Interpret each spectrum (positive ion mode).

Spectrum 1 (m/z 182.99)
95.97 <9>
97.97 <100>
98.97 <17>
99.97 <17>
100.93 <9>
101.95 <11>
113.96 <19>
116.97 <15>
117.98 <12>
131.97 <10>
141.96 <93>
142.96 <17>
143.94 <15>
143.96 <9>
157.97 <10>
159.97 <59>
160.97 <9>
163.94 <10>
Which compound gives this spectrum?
Reads as inorganic or metal-containing ion. Retention 10.0 min.

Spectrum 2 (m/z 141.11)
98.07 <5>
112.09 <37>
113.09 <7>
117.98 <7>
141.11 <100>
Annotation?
Tentatively Methenamine, C1N2CN3CN1CN(C2)C3 (C6H12N4, [M+H]+). Retention 9.5 min.

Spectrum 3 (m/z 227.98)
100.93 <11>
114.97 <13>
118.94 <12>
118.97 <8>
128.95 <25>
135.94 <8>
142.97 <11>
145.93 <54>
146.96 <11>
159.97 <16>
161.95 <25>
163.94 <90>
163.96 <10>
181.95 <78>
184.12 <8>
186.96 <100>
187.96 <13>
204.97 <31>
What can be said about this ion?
Reads as inorganic or metal-containing ion. Retention 10.0 min.

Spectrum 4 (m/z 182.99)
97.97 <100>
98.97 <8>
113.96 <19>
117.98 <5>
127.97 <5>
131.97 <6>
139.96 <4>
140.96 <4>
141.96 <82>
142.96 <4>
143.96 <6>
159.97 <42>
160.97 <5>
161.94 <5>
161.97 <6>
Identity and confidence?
Reads as inorganic or metal-containing ion. Retention 10.0 min.

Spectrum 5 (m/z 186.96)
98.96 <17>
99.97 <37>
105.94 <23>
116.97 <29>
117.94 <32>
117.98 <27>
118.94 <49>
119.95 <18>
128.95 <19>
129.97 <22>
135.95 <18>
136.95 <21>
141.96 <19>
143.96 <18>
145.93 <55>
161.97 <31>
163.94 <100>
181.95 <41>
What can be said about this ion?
Reads as inorganic or metal-containing ion. This scan alone may not settle the call. Retention 10.0 min.

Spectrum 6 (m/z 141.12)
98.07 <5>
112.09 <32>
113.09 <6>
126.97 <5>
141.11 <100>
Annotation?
Tentatively Methenamine, C1N2CN3CN1CN(C2)C3 (C6H12N4, [M+H]+). Retention 9.1 min.
Possible structures for C6H12N4 [M+H]+ (probability): Methenamine, C1N2CN3CN1CN(C2)C3: 0.61 | 1,3,5-triazatricyclo[3.3.1.03,7]nonan-7-amine, NC12CN3CN(CN1C3)C2: 0.07 | 1,3,5,7-tetrazatricyclo[5.1.1.13,5]decane, C1N2CN1CN1CN(C1)C2: 0.04 | not listed: 0.28

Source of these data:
Organism: Homo sapiens
Mass spectrometer: maXis
Preparation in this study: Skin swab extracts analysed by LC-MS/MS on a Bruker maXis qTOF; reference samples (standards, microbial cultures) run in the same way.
Sample metadata: material: skin swab
Study: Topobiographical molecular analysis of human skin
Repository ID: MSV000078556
